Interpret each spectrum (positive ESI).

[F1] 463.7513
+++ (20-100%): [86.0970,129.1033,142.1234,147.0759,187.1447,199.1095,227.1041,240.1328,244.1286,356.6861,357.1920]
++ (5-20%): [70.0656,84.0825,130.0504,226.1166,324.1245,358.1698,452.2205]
Small ions: 130.0504 C5H8NO3+, 86.0970 C5H12N+, 70.0656 C4H8N+. Retention time: 152 s.

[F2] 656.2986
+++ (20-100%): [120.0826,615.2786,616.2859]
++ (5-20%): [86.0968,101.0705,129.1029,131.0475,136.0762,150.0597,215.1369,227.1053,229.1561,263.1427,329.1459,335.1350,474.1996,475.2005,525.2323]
Small ions: 136.0762 C8H10NO+, 129.1029 C6H13N2O+, 101.0705 C4H9N2O+, 86.0968 C5H12N+. Retention time: 224 s.

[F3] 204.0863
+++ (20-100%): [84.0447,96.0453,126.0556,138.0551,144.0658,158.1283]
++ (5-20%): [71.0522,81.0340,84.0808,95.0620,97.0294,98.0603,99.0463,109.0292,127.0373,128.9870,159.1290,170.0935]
The ion is C8H14NO5+. Retention time: 26 s.
Chance of each structure: 7% N-acetylglucosamine, CC(=O)NC1C(O)OC(CO)C(O)C1O as [M+H-H2O]+; 6% CC(=O)NC1C2OCC(O2)C(O)C1O as [M+H]+; 87% something else
Peak assignments: 81.0340: C5H5O+; 84.0447: C4H6NO+; 84.0808: C5H10N+; 96.0453: C5H6NO+; 97.0294: C5H5O2+; 98.0603: C5H8NO+; 109.0292: C6H5O2+ (loss of C2H9NO3); 126.0556: C6H8NO2+ (loss of C2H6O3); 138.0551: C7H8NO2+ (loss of CH6O3); 144.0658: C6H10NO3+ (loss of C2H4O2)

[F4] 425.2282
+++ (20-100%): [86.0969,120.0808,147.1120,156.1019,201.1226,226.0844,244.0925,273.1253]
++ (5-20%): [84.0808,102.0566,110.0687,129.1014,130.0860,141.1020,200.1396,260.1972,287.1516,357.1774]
Small ions: 156.1019 C8H14NO2+, 141.1020 C7H13N2O+, 130.0860 C6H12NO2+, 120.0808 C8H10N+, 86.0969 C5H12N+, 84.0808 C5H10N+. Retention time: 216 s.

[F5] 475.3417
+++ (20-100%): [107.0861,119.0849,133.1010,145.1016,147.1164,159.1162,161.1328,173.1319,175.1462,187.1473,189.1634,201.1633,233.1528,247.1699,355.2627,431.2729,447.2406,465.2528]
Ion C29H47O5+, likely [M+H]+ of C29H46O5; structure open. Likely class: Prenol lipids. Retention time: 327 s.
Peak assignments: 107.0861: C8H11+; 119.0849: C9H11+; 133.1010: C10H13+; 145.1016: C11H13+; 147.1164: C11H15+; 159.1162: C12H15+; 161.1328: C12H17+; 173.1319: C13H17+; 187.1473: C14H19+; 189.1634: C14H21+; 201.1633: C15H21+; 233.1528: C15H21O2+; 247.1699: C16H23O2+; 355.2627: C24H35O2+

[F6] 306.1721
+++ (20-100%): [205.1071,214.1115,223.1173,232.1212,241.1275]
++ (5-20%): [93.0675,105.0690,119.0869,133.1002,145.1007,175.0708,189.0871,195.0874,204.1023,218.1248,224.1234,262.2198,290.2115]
Small ions: 145.1007 C11H13+. Retention time: 324 s.

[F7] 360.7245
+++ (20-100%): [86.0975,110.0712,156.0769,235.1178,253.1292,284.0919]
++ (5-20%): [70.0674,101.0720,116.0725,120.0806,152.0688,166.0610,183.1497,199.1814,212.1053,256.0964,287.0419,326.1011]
Small ions: 156.0769 C6H10N3O2+, 120.0806 C8H10N+, 110.0712 C5H8N3+. Retention time: 216 s.

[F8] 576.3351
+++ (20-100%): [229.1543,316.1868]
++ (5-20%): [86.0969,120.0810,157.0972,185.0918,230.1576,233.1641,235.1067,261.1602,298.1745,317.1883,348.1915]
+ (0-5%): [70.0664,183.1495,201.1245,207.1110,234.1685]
Small ions: 157.0972 C7H13N2O2+, 120.0810 C8H10N+, 86.0969 C5H12N+. Retention time: 233 s.

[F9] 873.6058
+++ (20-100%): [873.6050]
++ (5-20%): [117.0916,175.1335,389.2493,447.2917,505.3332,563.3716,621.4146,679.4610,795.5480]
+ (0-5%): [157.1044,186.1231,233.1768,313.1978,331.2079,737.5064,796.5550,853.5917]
Small ions: 117.0916 C6H13O2+. Retention time: 631 s.

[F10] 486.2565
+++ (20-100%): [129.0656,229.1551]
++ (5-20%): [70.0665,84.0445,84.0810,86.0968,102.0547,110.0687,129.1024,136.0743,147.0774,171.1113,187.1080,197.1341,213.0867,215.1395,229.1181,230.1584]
Small ions: 129.1024 C6H13N2O+, 129.0656 C5H9N2O2+, 102.0547 C4H8NO2+, 86.0968 C5H12N+, 84.0810 C5H10N+, 84.0445 C4H6NO+. Retention time: 172 s.

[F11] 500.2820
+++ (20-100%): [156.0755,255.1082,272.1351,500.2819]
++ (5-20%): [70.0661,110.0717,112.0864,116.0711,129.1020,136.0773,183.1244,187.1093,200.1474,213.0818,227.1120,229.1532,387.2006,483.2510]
Ion C21H38N7O7+, likely [M+H]+ of C21H37N7O7; structure open. Retention time: 162 s.
Peak assignments: 70.0661: C4H8N+; 110.0717: C5H8N3+; 112.0864: C5H10N3+; 116.0711: C5H10NO2+; 129.1020: C6H13N2O+; 183.1244: C8H15N4O+; 227.1120: C8H19O7+; 255.1082: C10H15N4O4+; 272.1351: C10H18N5O4+; 500.2819: C21H38N7O7+ precursor

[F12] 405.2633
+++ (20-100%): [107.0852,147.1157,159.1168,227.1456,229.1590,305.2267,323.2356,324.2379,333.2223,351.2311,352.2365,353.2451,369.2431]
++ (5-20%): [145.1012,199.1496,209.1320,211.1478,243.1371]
Likely 3a-7,12-diketo-cholanic-acid, CC(CCC(=O)O)C1CCC2C3C(=O)CC4CC(O)CCC4(C)C3CC(=O)C12C or a close isomer (C24H36O5, [M+H]+). Likely class: Steroids and steroid derivatives. Retention time: 296 s.
Chance of each structure for C24H36O5 [M+H]+: 44% 3a-7,12-diketo-cholanic-acid, CC(CCC(=O)O)C1CCC2C3C(=O)CC4CC(O)CCC4(C)C3CC(=O)C12C; 5% CC(CCC(=O)O)C1CC(=O)C2=C3CCC4CC(O)CCC4(C)C3CC(O)C21C; 5% CC12CCC(O)CC1CC(=O)C1(C)C2CC(=O)C2(C)C(CCCC(=O)O)CCC21; 4% 3alpha-Hydroxy-11,12-dioxo-5beta-cholan-24-oic Acid, CC(CCC(=O)O)C1CCC2C3CCC4CC(O)CCC4(C)C3C(=O)C(=O)C12C; 3% 2beta,3beta-Dihydroxy-6-oxo-5alpha-chol-7-en-24-oic acid, CC(CCC(=O)O)C1CCC2C3=CC(=O)C4CC(O)C(O)CC4(C)C3CCC21C; 39% something else
Peak assignments: 107.0852: C8H11+; 145.1012: C11H13+; 159.1168: C12H15+; 209.1320: C16H17+; 211.1478: C16H19+; 229.1590: C16H21O+; 305.2267: C23H29+; 333.2223: C24H29O+ (loss of H8O4); 351.2311: C24H31O2+ (loss of 3 H2O); 369.2431: C24H33O3+ (loss of 2 H2O)

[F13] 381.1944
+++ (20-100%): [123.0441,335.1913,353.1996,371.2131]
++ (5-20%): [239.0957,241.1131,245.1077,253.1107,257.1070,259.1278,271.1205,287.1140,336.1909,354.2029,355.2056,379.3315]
Losses from the precursor: CO to 353.1996. Small ions: 123.0441 C7H7O2+. Retention time: 436 s.

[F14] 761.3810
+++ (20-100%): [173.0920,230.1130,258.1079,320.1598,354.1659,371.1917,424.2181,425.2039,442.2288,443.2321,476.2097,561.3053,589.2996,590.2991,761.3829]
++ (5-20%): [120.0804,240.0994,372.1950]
Ion C35H53N8O11+, likely [M+H]+ of C35H52N8O11; structure open. Likely class: Polypeptides. Retention time: 223 s.
Peak assignments: 120.0804: C8H10N+; 173.0920: C7H13N2O3+; 230.1130: C9H16N3O4+; 240.0994: C11H10N7+; 258.1079: C10H16N3O5+; 320.1598: C16H22N3O4+; 354.1659: C16H24N3O6+; 476.2097: C17H30N7O9+; 761.3829: C35H53N8O11+ precursor

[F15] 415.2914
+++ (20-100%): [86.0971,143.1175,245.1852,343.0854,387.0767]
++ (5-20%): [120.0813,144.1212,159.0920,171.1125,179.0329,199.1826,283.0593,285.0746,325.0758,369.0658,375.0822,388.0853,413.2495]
Ion C20H39N4O5+, likely [M+H]+ of C20H38N4O5; structure open. A better scan would help confirm this. Retention time: 237 s.
Peak assignments: 86.0971: C5H12N+; 120.0813: C8H10N+; 143.1175: C7H15N2O+; 159.0920: C10H11N2+; 171.1125: C8H15N2O2+; 179.0329: C7H5N3O3+•; 245.1852: C12H25N2O3+

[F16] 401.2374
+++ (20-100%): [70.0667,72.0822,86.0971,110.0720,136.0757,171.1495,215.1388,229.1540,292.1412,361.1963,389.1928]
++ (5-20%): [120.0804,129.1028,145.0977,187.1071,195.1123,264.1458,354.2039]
Small ions: 171.1495 C9H19N2O+, 145.0977 C6H13N2O2+, 136.0757 C8H10NO+, 129.1028 C6H13N2O+, 120.0804 C8H10N+. Retention time: 178 s.

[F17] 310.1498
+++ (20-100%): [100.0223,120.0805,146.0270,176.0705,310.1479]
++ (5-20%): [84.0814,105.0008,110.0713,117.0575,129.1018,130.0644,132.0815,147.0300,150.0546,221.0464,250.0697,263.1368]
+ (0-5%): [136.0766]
Small ions: 110.0713 C5H8N3+, 84.0814 C5H10N+. Retention time: 177 s.

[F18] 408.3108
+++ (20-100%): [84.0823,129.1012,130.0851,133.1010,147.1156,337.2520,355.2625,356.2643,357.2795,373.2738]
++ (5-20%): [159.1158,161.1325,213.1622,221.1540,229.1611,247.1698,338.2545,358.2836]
The ion is C24H42NO4+. A better scan would help confirm this. Retention time: 377 s.

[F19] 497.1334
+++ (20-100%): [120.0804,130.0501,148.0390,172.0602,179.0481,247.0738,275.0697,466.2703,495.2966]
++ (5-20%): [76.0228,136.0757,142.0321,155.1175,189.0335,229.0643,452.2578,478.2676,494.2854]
Best ion formula, uncertain: C20H25N4O9S+. Retention time: 199 s.
Chance of each structure for C20H24N4O9S [M+H]+: 15% CC(=O)NC(CCC(=O)NC(CSC(=O)c1ccccc1NC=O)C(=O)NCC(=O)O)C(=O)O (in silico); 85% something else
Peak assignments: 120.0804: C8H10N+; 130.0501: C5H8NO3+; 136.0757: C8H10NO+; 142.0321: C6H8NOS+; 148.0390: C8H6NO2+; 155.1175: C8H15N2O+; 172.0602: C7H10NO4+; 179.0481: C5H11N2O3S+; 247.0738: C15H9N3O+•

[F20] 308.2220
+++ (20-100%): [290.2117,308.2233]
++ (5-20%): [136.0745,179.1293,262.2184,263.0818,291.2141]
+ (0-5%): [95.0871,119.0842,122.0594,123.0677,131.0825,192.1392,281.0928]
Ion C18H30NO3+, likely [M+H]+ of C18H29NO3; structure open. A better scan would help confirm this. Retention time: 269 s.
Chance of each structure for C18H29NO3 [M+H]+: 6% CCCCCc1nc(CCCCCCCC(=O)O)ccc1O (in silico); 4% 1-hydroxy-12-(5-hydroxy-6-methylpyridin-2-yl)dodecan-6-one, Cc1nc(CCCCCCC(=O)CCCCCO)ccc1O; 90% something else
Peak assignments: 122.0594: C7H8NO+; 192.1392: C12H18NO+; 290.2117: C18H28NO2+ (loss of H2O); 308.2233: C18H30NO3+ precursor

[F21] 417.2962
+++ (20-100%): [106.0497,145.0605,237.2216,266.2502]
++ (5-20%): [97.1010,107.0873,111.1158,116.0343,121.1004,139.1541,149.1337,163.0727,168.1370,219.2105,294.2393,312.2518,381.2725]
Ion C21H41N2O6+, likely [M+H]+ of C21H40N2O6; structure open. Likely class: Carboxylic acids and derivatives. A better scan would help confirm this. Retention time: 392 s.
Chance of each structure for C21H40N2O6 [M+H]+: 16% CCCCCCCCCCCCCC(O)CC(=O)NCC(=O)NC(CO)C(=O)O (in silico); 4% CC(C)CCCCCCCCCCC(O)CC(=O)NCC(=O)NC(CO)C(=O)O (in silico); 80% something else
Peak assignments: 97.1010: C7H13+; 106.0497: C3H8NO3+; 116.0343: C4H6NO3+; 121.1004: C9H13+; 145.0605: C5H9N2O3+; 219.2105: C16H27+; 237.2216: C16H29O+

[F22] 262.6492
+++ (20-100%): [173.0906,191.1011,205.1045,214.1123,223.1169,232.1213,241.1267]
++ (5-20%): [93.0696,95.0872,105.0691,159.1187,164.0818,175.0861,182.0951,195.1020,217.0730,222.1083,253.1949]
No annotation. Retention time: 307 s.

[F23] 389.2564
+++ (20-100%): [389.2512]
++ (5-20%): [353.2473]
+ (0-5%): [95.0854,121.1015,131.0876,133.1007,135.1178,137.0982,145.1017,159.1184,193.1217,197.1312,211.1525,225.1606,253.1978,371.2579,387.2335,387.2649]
Small ions: 145.1017 C11H13+, 133.1007 C10H13+, 121.1015 C9H13+, 95.0854 C7H11+. Retention time: 269 s.

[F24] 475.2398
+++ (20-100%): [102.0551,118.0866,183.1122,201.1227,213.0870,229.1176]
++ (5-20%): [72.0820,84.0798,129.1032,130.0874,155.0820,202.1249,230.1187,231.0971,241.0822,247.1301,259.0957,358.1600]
Best ion formula, uncertain: C20H35N4O9+. Retention time: 162 s.
Peak assignments: 102.0551: C4H8NO2+; 118.0866: C5H12NO2+; 129.1032: C6H13N2O+; 155.0820: C7H11N2O2+; 183.1122: C9H15N2O2+; 201.1227: C9H17N2O3+; 213.0870: C9H13N2O4+; 229.1176: C10H17N2O4+; 231.0971: C9H15N2O5+; 241.0822: C10H13N2O5+; 259.0957: C15H15O4+; 358.1600: C15H24N3O7+

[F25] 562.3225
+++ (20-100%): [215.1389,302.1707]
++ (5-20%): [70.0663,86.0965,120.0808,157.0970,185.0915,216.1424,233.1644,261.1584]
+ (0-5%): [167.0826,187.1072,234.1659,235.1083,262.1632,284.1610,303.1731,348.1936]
Small ions: 157.0970 C7H13N2O2+, 120.0808 C8H10N+, 86.0965 C5H12N+. Retention time: 220 s.

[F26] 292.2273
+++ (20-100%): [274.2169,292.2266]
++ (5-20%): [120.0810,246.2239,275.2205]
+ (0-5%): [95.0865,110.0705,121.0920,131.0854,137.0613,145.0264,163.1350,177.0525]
Ranked ion formulas (unconfirmed): C18H30NO2+ (score 0.89, explains 40%). Top candidate: [M+H]+ of C18H29NO2. Assuming C18H30NO2+: fragment formulas: 274.2169 C18H28NO+, 131.0854 C10H11+, 120.0810 C8H10N+, 95.0865 C7H11+. Losses from the precursor: H2O to 274.2169. Retention time: 272 s.

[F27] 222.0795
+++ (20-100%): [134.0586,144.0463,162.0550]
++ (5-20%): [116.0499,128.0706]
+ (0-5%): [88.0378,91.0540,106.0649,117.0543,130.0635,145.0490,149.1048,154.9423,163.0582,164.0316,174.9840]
Small ions: 128.0706 C6H10NO2+, 116.0499 C8H6N+. Retention time: 41 s.

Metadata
Sample origin: Mus musculus
Instrument: maXis
Preparation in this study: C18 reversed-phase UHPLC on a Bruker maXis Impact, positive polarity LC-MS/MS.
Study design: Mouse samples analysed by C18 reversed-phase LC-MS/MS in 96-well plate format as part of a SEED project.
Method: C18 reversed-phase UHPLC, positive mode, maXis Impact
Study: SEED - select analysis files
Keywords: SEED
